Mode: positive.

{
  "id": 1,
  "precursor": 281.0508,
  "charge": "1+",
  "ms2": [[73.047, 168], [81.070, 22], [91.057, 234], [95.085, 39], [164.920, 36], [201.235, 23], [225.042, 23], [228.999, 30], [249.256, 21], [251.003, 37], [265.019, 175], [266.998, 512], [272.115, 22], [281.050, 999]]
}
Reads as siloxane background ion. Eluted at 16.1 min.

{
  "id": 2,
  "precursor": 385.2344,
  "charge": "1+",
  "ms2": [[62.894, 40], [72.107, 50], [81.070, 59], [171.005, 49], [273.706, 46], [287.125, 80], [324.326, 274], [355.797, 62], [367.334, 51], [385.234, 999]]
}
Tentative composition C22H34NaO4+. Eluted at 16.1 min.

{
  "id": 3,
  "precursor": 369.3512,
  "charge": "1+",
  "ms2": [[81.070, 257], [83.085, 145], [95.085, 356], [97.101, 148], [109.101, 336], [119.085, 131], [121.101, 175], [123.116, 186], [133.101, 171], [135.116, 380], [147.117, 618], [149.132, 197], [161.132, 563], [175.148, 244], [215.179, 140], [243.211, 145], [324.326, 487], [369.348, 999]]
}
Fragments with one fitting formula: 161.132 C12H17+, 147.117 C11H15+, 135.116 C10H15+. Eluted at 16.1 min.

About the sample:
Organism or sample type: Homo sapiens
Instrument: Thermo Q Exactive Orbitrap
This injection: time: 24 hours; strain: A549; treatment: 13C3 serine tracer; method: reversed phase C18, positive mode; genotype: wild type; material: lung cancer cells
Dataset: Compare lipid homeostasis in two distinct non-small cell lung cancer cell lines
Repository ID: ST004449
